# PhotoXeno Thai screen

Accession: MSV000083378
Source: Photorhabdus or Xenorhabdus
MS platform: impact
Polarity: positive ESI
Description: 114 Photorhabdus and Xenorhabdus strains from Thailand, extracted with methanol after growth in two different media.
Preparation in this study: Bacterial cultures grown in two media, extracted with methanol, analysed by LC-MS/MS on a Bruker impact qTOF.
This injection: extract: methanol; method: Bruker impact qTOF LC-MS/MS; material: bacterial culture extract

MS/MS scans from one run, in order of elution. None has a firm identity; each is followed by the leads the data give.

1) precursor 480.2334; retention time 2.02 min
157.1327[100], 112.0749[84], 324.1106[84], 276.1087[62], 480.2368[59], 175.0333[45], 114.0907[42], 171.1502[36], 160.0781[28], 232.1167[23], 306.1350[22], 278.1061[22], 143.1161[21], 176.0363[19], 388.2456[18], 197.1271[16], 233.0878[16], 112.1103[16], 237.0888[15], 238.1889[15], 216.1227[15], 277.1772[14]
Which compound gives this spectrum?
By mass alone: 171.1502 C9H19N2O+, 112.1103 C7H14N+.

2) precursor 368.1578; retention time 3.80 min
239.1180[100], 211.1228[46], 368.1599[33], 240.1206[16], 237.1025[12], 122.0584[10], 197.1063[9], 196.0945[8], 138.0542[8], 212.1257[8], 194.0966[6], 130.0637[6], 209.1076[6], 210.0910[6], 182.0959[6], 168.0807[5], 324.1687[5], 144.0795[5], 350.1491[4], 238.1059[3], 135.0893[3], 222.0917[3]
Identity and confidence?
Tentative composition C20H22N3O4+. Estimated probability 0.70.
Annotated peaks: 368.1599: C20H22N3O4+ (precursor); 324.1687: C19H22N3O2+ (CO2 lost); 239.1180: C15H15N2O+; 237.1025: C15H13N2O+; 211.1228: C14H15N2+; 210.0910: C14H12NO+; 209.1076: C14H13N2+; 197.1063: C13H13N2+; 196.0945: C10H14NO3+; 194.0966: C14H12N+; 182.0959: C13H12N+; 168.0807: C12H10N+; 144.0795: C10H10N+; 138.0542: C7H8NO2+; 130.0637: C9H8N+; 122.0584: C7H8NO+

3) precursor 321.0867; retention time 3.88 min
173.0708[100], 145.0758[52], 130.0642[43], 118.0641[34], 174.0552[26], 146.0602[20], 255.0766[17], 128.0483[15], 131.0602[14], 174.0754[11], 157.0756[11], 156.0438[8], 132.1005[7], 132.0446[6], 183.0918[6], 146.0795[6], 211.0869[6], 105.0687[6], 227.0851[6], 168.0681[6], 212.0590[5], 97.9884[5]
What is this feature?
Ranked ion formulas (unconfirmed): C15H14FN2O5+ (97% of fragment height); C15H17N2O4S+ (100% of fragment height); C18H13N2O4+ (94% of fragment height). Top candidate: [M+H]+ of C15H13FN2O5.

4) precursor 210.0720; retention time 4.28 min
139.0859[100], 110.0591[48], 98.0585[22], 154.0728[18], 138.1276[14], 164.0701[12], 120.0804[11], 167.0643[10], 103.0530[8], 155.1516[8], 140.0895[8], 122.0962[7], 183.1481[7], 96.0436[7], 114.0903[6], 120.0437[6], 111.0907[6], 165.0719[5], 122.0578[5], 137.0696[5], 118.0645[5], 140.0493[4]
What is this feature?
No annotation.

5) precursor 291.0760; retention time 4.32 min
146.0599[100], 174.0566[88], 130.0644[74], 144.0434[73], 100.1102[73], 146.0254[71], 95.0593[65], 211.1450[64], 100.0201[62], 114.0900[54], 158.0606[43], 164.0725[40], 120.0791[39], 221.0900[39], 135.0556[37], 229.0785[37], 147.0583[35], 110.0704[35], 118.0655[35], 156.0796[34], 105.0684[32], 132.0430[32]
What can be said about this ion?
By mass alone: 100.1102 C6H14N+. Ranked ion formulas (unconfirmed): C14H15N2O3S+ (90% of fragment height).

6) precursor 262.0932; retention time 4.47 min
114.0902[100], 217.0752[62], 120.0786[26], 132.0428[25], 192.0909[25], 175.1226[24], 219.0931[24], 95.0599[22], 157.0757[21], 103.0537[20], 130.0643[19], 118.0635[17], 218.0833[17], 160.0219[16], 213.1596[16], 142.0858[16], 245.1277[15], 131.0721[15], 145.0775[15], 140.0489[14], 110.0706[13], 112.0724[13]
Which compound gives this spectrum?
Tentative composition C16H12N3O+. This scan alone may not settle the call.

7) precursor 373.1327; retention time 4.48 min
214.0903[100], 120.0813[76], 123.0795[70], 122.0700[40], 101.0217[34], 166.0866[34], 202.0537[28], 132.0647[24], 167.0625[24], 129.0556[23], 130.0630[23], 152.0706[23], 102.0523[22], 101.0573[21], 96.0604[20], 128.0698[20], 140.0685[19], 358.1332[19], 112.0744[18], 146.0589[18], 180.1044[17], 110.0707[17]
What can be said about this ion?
Ranked ion formulas (unconfirmed): C14H21N4O8+ (88% of fragment height).

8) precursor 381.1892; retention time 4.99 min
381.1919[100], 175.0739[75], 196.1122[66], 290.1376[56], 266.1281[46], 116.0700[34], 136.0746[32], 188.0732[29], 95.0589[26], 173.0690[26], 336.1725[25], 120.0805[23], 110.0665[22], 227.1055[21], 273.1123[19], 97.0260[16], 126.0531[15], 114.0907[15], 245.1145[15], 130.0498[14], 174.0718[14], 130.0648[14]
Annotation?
By mass alone: 116.0700 C5H10NO2+. Ranked ion formulas (unconfirmed): C21H25N4O3+ (90% of fragment height).

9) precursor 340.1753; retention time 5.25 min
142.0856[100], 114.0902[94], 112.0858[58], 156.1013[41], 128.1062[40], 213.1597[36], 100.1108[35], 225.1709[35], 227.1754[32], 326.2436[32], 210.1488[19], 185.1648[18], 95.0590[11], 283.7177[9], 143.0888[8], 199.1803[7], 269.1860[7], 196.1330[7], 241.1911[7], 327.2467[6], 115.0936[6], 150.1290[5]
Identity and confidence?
By mass alone: 100.1108 C6H14N+. Ranked ion formulas (unconfirmed): C17H27ClN3O2+ (86% of fragment height).

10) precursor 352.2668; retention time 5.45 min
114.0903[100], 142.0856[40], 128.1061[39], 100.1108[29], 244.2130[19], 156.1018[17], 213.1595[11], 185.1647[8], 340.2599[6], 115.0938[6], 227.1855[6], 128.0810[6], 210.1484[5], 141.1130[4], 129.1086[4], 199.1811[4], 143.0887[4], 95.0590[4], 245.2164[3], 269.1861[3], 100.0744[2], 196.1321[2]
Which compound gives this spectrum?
By mass alone: 100.1108 C6H14N+. Ranked ion formulas (unconfirmed): C17H38NO6+ (54% of fragment height).

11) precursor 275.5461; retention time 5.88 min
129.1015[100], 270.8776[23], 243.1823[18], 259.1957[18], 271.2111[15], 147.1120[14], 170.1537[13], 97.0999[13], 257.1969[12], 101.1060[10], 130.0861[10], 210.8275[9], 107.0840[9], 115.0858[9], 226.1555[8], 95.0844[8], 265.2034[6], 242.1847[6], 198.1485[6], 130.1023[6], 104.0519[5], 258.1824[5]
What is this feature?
Not annotated.

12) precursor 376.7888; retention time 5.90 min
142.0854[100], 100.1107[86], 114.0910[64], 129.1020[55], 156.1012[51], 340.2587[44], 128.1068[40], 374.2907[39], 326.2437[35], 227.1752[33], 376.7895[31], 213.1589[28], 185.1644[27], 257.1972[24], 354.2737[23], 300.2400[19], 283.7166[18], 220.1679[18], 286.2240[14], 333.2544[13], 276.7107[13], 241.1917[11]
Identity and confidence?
By mass alone: 100.1107 C6H14N+.

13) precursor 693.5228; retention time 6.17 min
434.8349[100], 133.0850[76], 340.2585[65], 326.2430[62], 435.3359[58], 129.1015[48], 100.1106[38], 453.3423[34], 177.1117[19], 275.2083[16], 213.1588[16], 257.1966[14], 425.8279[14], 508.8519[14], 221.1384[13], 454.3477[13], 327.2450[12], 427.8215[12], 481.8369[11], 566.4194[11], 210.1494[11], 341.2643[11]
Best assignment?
By mass alone: 100.1106 C6H14N+.

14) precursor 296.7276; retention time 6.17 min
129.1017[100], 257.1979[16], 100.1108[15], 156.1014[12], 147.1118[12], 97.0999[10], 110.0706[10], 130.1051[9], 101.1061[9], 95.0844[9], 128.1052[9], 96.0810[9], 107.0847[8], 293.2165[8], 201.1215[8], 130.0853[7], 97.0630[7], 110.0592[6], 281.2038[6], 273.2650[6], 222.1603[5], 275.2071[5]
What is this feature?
By mass alone: 96.0810 C6H10N+.

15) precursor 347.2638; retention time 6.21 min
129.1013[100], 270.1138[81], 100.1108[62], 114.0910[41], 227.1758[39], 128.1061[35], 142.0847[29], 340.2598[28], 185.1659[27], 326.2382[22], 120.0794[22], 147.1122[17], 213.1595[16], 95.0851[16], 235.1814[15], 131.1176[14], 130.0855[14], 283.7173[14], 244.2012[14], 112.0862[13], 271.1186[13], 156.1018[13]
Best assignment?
By mass alone: 100.1108 C6H14N+.

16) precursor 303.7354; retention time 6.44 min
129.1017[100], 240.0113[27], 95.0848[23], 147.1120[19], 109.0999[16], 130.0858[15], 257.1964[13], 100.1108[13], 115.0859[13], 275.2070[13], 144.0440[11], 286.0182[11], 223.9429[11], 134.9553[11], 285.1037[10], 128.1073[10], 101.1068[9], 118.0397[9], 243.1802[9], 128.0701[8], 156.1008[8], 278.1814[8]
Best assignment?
By mass alone: 101.1068 C5H13N2+, 100.1108 C6H14N+.

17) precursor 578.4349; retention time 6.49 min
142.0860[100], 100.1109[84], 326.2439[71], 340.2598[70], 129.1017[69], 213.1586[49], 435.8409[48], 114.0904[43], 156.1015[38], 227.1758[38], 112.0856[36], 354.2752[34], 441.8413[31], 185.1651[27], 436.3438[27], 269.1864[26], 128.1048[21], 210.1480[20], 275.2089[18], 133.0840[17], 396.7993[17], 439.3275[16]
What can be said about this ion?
By mass alone: 100.1109 C6H14N+.

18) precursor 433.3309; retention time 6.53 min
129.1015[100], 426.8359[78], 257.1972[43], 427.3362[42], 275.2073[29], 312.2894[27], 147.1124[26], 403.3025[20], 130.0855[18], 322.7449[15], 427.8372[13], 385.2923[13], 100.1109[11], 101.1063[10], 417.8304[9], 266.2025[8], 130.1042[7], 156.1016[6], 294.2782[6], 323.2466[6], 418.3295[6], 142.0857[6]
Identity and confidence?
By mass alone: 101.1063 C5H13N2+, 100.1109 C6H14N+.

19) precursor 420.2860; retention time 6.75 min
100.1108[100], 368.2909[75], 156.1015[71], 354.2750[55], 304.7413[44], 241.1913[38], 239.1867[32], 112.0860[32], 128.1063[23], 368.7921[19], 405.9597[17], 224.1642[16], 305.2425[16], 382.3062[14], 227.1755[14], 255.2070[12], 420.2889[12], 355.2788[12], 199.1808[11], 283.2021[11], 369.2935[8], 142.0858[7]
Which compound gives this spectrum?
Ranked ion formulas (unconfirmed): C28H38NO2+ (73% of fragment height). If C28H38NO2+: peaks explained: 354.2750 C24H36NO+, 305.2425 C20H33O2+, 283.2021 C20H27O+, 255.2070 C19H27+, 241.1913 C18H25+, 227.1755 C17H23+, 224.1642 C13H22NO2+, 156.1015 C8H14NO2+, 142.0858 C7H12NO2+, 128.1063 C7H14NO+, 100.1108 C6H14N+.

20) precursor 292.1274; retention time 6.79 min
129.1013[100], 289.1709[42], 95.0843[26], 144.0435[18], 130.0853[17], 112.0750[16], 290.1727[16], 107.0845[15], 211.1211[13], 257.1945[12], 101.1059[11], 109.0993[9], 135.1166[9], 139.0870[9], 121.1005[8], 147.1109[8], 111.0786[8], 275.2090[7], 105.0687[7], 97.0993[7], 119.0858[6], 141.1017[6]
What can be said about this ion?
By mass alone: 135.1166 C10H15+, 101.1059 C5H13N2+, 97.0993 C7H13+.

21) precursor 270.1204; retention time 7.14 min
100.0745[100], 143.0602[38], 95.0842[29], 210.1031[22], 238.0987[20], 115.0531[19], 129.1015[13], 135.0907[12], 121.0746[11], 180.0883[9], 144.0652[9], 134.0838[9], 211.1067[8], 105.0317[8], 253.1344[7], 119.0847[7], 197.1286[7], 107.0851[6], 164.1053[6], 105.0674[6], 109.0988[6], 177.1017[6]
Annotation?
Losses from the precursor: C2H8NO4P to 129.1015. Ranked ion formulas (unconfirmed): C15H16N3O2+ (89% of fragment height).

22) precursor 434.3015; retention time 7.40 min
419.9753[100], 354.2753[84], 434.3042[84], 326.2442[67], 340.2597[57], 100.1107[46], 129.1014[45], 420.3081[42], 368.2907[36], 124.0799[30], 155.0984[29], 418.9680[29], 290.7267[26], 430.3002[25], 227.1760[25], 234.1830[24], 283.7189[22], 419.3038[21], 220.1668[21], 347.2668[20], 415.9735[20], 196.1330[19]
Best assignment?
By mass alone: 100.1107 C6H14N+.
